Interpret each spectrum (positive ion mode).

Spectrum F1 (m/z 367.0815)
154.0932 [0.021]
205.1198 [0.033]
220.0500 [0.027]
231.0425 [0.021]
235.0747 [0.132] <C16H11O2+>
247.0739 [0.032]
248.0473 [0.046]
259.0385 [0.085]
263.0699 [0.554] <C17H11O3+>
265.0472 [0.031]
276.0412 [0.027]
278.0567 [0.027]
280.0740 [0.036]
289.0494 [0.058]
291.0306 [0.043]
291.0651 [0.589] <C18H11O4+>
293.0445 [0.027]
293.0796 [0.054] <C18H13O4+>
306.0523 [0.278]
307.0594 [0.114] <C18H11O5+>
308.0662 [0.068]
317.0443 [0.143]
321.0756 [0.323] <C19H13O5+>
323.0917 [0.047]
334.0467 [0.042]
335.0548 [1.000] <C19H11O6+>
339.0863 [0.034]
349.0706 [0.644]
353.0646 [0.120] <C19H13O7+>
367.0819 [0.188] <C20H15O7+ (precursor)>
Annotation: C20H15O7+; most likely C20H14O7 as [M+H]+. No structure assigned. (p = 0.90). Elutes at 9.9 min.

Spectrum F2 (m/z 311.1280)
105.0697 [0.066] <C8H9+>
109.0647 [0.024]
122.0360 [0.024]
129.0697 [0.031]
133.0646 [0.092] <C9H9O+>
137.0596 [0.585] <C8H9O2+>
149.0598 [0.031]
155.0491 [0.060] <C11H7O+>
159.0804 [0.090] <C11H11O+>
161.0597 [0.091] <C10H9O2+>
175.0751 [0.024]
187.0754 [0.154] <C12H11O2+>
190.0777 [0.080]
191.0855 [0.525] <C15H11+>
208.0882 [0.060]
218.0727 [0.135] <C16H10O+•>
219.0804 [0.955] <C16H11O+>
220.0883 [0.102] <C16H12O+•>
233.0965 [0.034]
235.0755 [0.053] <C16H11O2+>
236.0833 [0.237] <C16H12O2+•>
246.0673 [0.040]
247.0754 [0.276] <C17H11O2+>
248.0832 [0.057]
251.1069 [1.000]
253.0861 [0.050] <C16H13O3+>
261.0914 [0.039]
263.0706 [0.025]
264.0783 [0.151]
265.0862 [0.049]
268.1097 [0.029]
279.1018 [0.159]
280.1097 [0.048]
281.0811 [0.150]
296.1045 [0.117]
311.1278 [0.045] <C19H19O4+ (precursor)>
Annotation: The ion is C19H19O4+. (p = 1.00). Elutes at 9.9 min.

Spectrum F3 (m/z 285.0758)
221.0590 [0.007]
225.0909 [0.011]
242.0571 [0.167] <C14H10O4+•>
253.0860 [0.010]
270.0522 [0.199] <C15H10O5+•>
270.0857 [0.008]
285.0755 [1.000] <C16H13O5+ (precursor)>
Annotation: [M+H]+ of C16H12O5; a weak lead is Acacetin, COc1ccc(-c2cc(=O)c3c(O)cc(O)cc3o2)cc1 or something close to it. (p = 0.53). Elutes at 9.9 min.
Structure candidates for C16H12O5 [M+H]+, most likely first: Acacetin, COc1ccc(-c2cc(=O)c3c(O)cc(O)cc3o2)cc1 (0.21) | Genkwanin, COc1cc(O)c2c(=O)cc(-c3ccc(O)cc3)oc2c1 (0.08) | something else (0.71)

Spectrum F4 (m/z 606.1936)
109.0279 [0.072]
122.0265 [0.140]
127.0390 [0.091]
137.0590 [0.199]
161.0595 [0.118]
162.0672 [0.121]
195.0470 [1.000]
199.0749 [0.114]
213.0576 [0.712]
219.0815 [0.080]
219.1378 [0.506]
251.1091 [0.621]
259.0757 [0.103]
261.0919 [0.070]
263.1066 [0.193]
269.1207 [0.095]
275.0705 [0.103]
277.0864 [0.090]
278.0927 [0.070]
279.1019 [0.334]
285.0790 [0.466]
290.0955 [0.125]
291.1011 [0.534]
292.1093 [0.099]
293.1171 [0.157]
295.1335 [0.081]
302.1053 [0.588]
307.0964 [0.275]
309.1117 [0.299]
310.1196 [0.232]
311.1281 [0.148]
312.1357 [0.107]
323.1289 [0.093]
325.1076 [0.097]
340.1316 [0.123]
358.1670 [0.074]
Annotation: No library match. No formula scored well. Low-mass fragments fit 127.0390 C6H7O3+, 109.0279 C6H5O2+. Elutes at 9.9 min.

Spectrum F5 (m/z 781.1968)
153.0181 [1.000] <C7H5O4+>
179.0340 [0.084] <C9H7O4+>
191.0340 [0.119] <C10H7O4+>
195.0274 [0.023]
219.0296 [0.060]
261.0404 [0.025]
341.1034 [0.173]
449.1252 [0.055]
517.1166 [0.083] <C21H25O15+>
559.1282 [0.027]
601.1384 [0.253] <C25H29O17+>
Annotation: Best ion formula, uncertain: C38H37O18+. (p = 0.69). Elutes at 10.0 min.

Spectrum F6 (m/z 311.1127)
81.0332 [0.072] <C5H5O+>
81.0696 [0.078] <C6H9+>
91.0539 [0.090] <C7H7+>
93.0695 [0.540] <C7H9+>
95.0485 [0.107] <C6H7O+>
97.0278 [0.091] <C5H5O2+>
107.0487 [0.411] <C7H7O+>
109.0278 [0.082] <C6H5O2+>
121.0644 [0.910] <C8H9O+>
125.0592 [0.146] <C7H9O2+>
127.0385 [0.092] <C6H7O3+>
129.0692 [0.127] <C10H9+>
137.0593 [1.000] <C8H9O2+>
145.0651 [0.105] <C10H9O+>
149.0593 [0.367] <C9H9O2+>
157.0647 [0.153] <C11H9O+>
161.0590 [0.090] <C10H9O2+>
169.0645 [0.145] <C12H9O+>
187.0754 [0.094] <C12H11O2+>
190.0780 [0.090]
191.0853 [0.328]
203.0849 [0.075]
205.1011 [0.115]
215.0853 [0.179]
218.0717 [0.156]
219.0802 [0.464]
221.0961 [0.111]
233.0960 [0.265]
236.0828 [0.102]
247.0750 [0.173]
249.0907 [0.096]
251.1066 [0.472]
261.0911 [0.188]
264.0785 [0.094]
279.1015 [0.130]
281.0815 [0.093]
Annotation: Best ion formula, uncertain: C15H19O7+. (p = 0.78). Elutes at 10.0 min.

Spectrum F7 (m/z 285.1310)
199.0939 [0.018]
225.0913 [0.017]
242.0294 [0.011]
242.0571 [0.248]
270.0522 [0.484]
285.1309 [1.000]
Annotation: The ion is C12H22NaO6+. Another ion of the same compound would help confirm this. Elutes at 10.1 min.

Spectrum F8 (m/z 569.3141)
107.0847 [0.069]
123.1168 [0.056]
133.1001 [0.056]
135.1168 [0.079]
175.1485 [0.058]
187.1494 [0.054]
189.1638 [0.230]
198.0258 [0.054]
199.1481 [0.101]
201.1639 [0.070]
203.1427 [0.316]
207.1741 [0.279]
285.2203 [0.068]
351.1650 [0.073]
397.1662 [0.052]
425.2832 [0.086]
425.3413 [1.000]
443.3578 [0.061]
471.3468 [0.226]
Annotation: C30H49O8S+; most likely C30H48O8S as [M+H]+. No structure assigned. Elutes at 10.1 min.

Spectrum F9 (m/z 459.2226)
81.0697 [0.034]
83.0490 [0.026]
85.0283 [0.034]
93.0698 [0.022]
95.0854 [0.126] <C7H11+>
99.0802 [0.023]
105.0697 [0.025]
107.0853 [0.082] <C8H11+>
109.0646 [0.038]
109.1010 [0.597] <C8H13+>
119.0853 [0.244] <C9H11+>
121.1011 [0.093] <C9H13+>
123.0803 [0.089] <C8H11O+>
123.1167 [0.054] <C9H15+>
127.0387 [0.042] <C6H7O3+>
133.1011 [0.168] <C10H13+>
135.1167 [1.000] <C10H15+>
137.0960 [0.152] <C9H13O+>
139.1114 [0.021]
149.1323 [0.089] <C11H17+>
151.1118 [0.081] <C10H15O+>
151.1481 [0.156] <C11H19+>
153.1274 [0.043] <C10H17O+>
159.0291 [0.021]
165.1639 [0.053] <C12H21+>
175.1482 [0.631] <C13H19+>
193.1587 [0.684] <C13H21O+>
211.1693 [0.165] <C13H23O2+>
Annotation: [M+H]+ of C22H34O10; a weak lead is CC1=CC(=O)CC(C)(C)C1CCC(C)OC1OC(COC(=O)CC(=O)O)C(O)C(O)C1O or something close to it. (p = 0.69). Elutes at 10.1 min.
Structure candidates for C22H34O10 [M+H]+, most likely first: CC1=CC(=O)CC(C)(C)C1CCC(C)OC1OC(COC(=O)CC(=O)O)C(O)C(O)C1O (0.69) | something else (0.31)

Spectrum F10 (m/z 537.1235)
81.0328 [0.028]
85.0278 [0.087] <C4H5O2+>
97.0276 [0.032]
98.0080 [0.024]
99.0439 [0.036]
105.0173 [0.027]
109.0281 [0.059] <C6H5O2+>
127.0385 [0.120] <C6H7O3+>
131.0488 [0.044] <C9H7O+>
145.0492 [0.046] <C6H9O4+>
153.0178 [0.313] <C7H5O4+>
159.0284 [0.054] <C6H7O5+>
163.0385 [0.135] <C9H7O3+>
171.0290 [0.030]
179.0334 [0.028]
195.0284 [0.125] <C9H7O5+>
200.0652 [0.028]
219.0284 [0.058] <C11H7O5+>
231.0485 [0.034]
261.0386 [0.090] <C13H9O6+>
271.0598 [0.041] <C15H11O5+>
289.0706 [1.000] <C15H13O6+>
289.1251 [0.032]
313.0708 [0.025]
362.2844 [0.024]
493.2417 [0.083]
Annotation: [M+H]+ of C24H24O14; a weak lead is O=C(O)CC(=O)OCC1OC(Oc2cc(O)c3c(c2)OC(c2ccc(O)c(O)c2)CC3=O)C(O)C(O)C1O or something close to it. Class: Flavonoids. (p = 0.53). Elutes at 10.2 min.
Structure candidates for C24H24O14 [M+H]+, most likely first: O=C(O)CC(=O)OCC1OC(Oc2cc(O)c3c(c2)OC(c2ccc(O)c(O)c2)CC3=O)C(O)C(O)C1O (0.38) | O=C(O)CC(=O)OCC1OC(Oc2cc(O)cc3c2C(=O)CC(c2ccc(O)c(O)c2)O3)C(O)C(O)C1O (in silico) (0.06) | something else (0.56)

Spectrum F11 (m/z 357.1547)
81.0695 [0.238] <C6H9+>
91.0540 [0.064] <C7H7+>
93.0695 [0.670] <C7H9+>
97.0644 [0.090] <C6H9O+>
99.0436 [0.188] <C5H7O2+>
105.0694 [0.209] <C8H9+>
107.0850 [0.334] <C8H11+>
109.0643 [0.291] <C7H9O+>
119.0850 [0.218] <C9H11+>
121.0643 [0.495] <C8H9O+>
121.1008 [0.075] <C9H13+>
127.0748 [0.294] <C7H11O2+>
131.0851 [0.109] <C10H11+>
133.0644 [0.075] <C9H9O+>
133.1006 [0.127] <C10H13+>
135.0437 [0.116] <C8H7O2+>
135.0800 [0.316] <C9H11O+>
135.1163 [0.077] <C10H15+>
137.0593 [0.154] <C8H9O2+>
137.0958 [0.116] <C9H13O+>
143.0851 [0.160] <C11H11+>
145.1007 [0.242] <C11H13+>
147.0801 [0.090] <C10H11O+>
147.1164 [0.767] <C11H15+>
157.1008 [0.427] <C12H13+>
161.1321 [0.203] <C12H17+>
163.1110 [0.069] <C11H15O+>
171.1165 [0.628] <C13H15+>
173.0958 [0.201] <C12H13O+>
175.1113 [0.406] <C12H15O+>
181.1006 [0.080] <C14H13+>
189.1270 [0.666] <C13H17O+>
199.1113 [0.760] <C14H15O+>
207.1377 [0.206] <C13H19O2+>
217.1220 [1.000] <C14H17O2+>
235.1327 [0.275] <C14H19O3+>
Annotation: C17H25O8+; most likely C17H24O8 as [M+H]+. No structure assigned. (p = 0.81). Elutes at 10.2 min.

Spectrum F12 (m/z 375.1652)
81.0695 [0.185] <C6H9+>
93.0695 [0.359] <C7H9+>
95.0850 [0.189] <C7H11+>
99.0436 [0.120] <C5H7O2+>
105.0694 [0.138] <C8H9+>
107.0850 [0.264] <C8H11+>
109.0645 [0.194] <C7H9O+>
119.0850 [0.155] <C9H11+>
121.0644 [0.596] <C8H9O+>
121.1007 [0.135] <C9H13+>
125.0596 [0.104] <C7H9O2+>
127.0749 [0.171] <C7H11O2+>
133.1008 [0.143] <C10H13+>
135.0801 [0.204] <C9H11O+>
135.1163 [0.119] <C10H15+>
137.0591 [0.101] <C8H9O2+>
139.0750 [0.122] <C8H11O2+>
143.0851 [0.098] <C11H11+>
145.1008 [0.155] <C11H13+>
147.0800 [0.099] <C10H11O+>
147.1165 [0.670] <C11H15+>
151.0749 [0.096] <C9H11O2+>
157.1009 [0.231] <C12H13+>
161.1322 [0.174] <C12H17+>
165.1270 [0.247] <C11H17O+>
167.1063 [0.140] <C10H15O2+>
171.1165 [0.473] <C13H15+>
173.0956 [0.099] <C12H13O+>
175.1115 [0.488] <C12H15O+>
181.1222 [0.197] <C11H17O2+>
189.1271 [0.557] <C13H17O+>
193.1220 [0.324] <C12H17O2+>
199.1115 [0.705] <C14H15O+>
207.1378 [0.153] <C13H19O2+>
217.1221 [1.000] <C14H17O2+>
235.1328 [0.246] <C14H19O3+>
Annotation: [M+H]+ of C17H26O9; a weak lead is CC(CC=CCC(C)C(CC(=O)O)OC(=O)CC(=O)O)C(O)CC(=O)O or something close to it. (p = 0.67). Elutes at 10.2 min.
Structure candidates for C17H26O9 [M+H]+, most likely first: CC(CC=CCC(C)C(CC(=O)O)OC(=O)CC(=O)O)C(O)CC(=O)O (0.67) | CC(O)(O)C1CC(=O)C(CCCCCCC(=O)OCC(=O)O)C1C(=O)O (0.03) | something else (0.30)

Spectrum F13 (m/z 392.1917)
81.0697 [0.053] <C6H9+>
93.0697 [0.163] <C7H9+>
95.0854 [0.038]
97.0646 [0.046] <C6H9O+>
99.0438 [0.073] <C5H7O2+>
105.0696 [0.063] <C8H9+>
107.0853 [0.121] <C8H11+>
109.0646 [0.111] <C7H9O+>
111.0802 [0.039]
119.0853 [0.055] <C9H11+>
121.0646 [0.288] <C8H9O+>
121.1009 [0.034]
125.0595 [0.041] <C7H9O2+>
127.0752 [0.095] <C7H11O2+>
133.1009 [0.055] <C10H13+>
135.0803 [0.134] <C9H11O+>
137.0595 [0.035]
137.0960 [0.036]
139.0753 [0.058] <C8H11O2+>
143.0855 [0.036]
145.1010 [0.058] <C11H13+>
147.1167 [0.349] <C11H15+>
153.0909 [0.035]
157.1011 [0.145] <C12H13+>
161.1323 [0.087] <C12H17+>
165.1273 [0.140] <C11H17O+>
171.1167 [0.195] <C13H15+>
173.0960 [0.071] <C12H13O+>
175.1117 [0.250] <C12H15O+>
189.1273 [0.355] <C13H17O+>
193.1222 [0.240] <C12H17O2+>
199.1115 [0.389] <C14H15O+>
207.1378 [0.205] <C13H19O2+>
211.1327 [0.055] <C12H19O3+>
217.1221 [1.000] <C14H17O2+>
235.1328 [0.412] <C14H19O3+>
Annotation: Likely CC(CC=CCC(C)C(CC(=O)O)OC(=O)CC(=O)O)C(O)CC(=O)O or a close isomer (C17H26O9, [M+NH4]+). (p = 0.73). Elutes at 10.2 min.
Structure candidates for C17H26O9 [M+NH4]+, most likely first: CC(CC=CCC(C)C(CC(=O)O)OC(=O)CC(=O)O)C(O)CC(=O)O (0.73) | something else (0.27)

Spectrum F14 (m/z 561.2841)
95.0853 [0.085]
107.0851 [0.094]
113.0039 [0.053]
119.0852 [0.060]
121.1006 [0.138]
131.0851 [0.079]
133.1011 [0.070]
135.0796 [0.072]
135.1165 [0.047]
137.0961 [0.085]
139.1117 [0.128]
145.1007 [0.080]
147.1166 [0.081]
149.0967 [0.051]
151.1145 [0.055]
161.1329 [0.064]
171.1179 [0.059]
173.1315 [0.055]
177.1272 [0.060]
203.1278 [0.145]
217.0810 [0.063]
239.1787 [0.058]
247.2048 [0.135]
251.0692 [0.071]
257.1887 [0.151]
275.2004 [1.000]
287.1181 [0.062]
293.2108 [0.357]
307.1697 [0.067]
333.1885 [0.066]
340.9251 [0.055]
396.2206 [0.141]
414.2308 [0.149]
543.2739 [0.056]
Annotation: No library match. No formula scored well. Low-mass fragments fit 173.1315 C13H17+, 147.1166 C11H15+, 145.1007 C11H13+, 139.1117 C9H15O+, 137.0961 C9H13O+, 135.0796 C9H11O+, 133.1011 C10H13+, 131.0851 C10H11+, 121.1006 C9H13+, 119.0852 C9H11+, 107.0851 C8H11+, 95.0853 C7H11+. Elutes at 10.3 min.

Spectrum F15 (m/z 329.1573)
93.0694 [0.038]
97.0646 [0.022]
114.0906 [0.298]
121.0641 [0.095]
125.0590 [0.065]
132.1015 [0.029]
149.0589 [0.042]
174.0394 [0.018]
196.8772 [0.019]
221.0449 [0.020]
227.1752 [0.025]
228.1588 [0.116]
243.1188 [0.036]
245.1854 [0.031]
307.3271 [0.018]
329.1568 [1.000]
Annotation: Best ion formula, uncertain: C14H26NaO7+. Another ion of the same compound would help confirm this. Elutes at 10.3 min.

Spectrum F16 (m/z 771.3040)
249.1456 [0.159] <C13H22NaO3+>
291.1566 [0.021]
293.1354 [0.421] <C14H22NaO5+>
311.1448 [0.078] <C14H24NaO6+>
335.1457 [0.041] <C16H24NaO6+>
353.1566 [0.181] <C16H26NaO7+>
397.1465 [1.000] <C17H26NaO9+>
Annotation: Best ion formula, uncertain: C34H52NaO18+. (p = 0.77). Elutes at 10.3 min.

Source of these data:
Species: Sorghum bicolor
MS platform: Orbitrap Fusion
Study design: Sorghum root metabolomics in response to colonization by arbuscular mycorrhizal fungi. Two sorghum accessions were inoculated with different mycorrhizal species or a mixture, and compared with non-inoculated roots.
Strain: accession PI29
Method: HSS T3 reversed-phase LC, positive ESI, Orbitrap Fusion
Material: root
Dataset: Sorghum Root Metabolomics
Keywords: Sorghum, root, plant
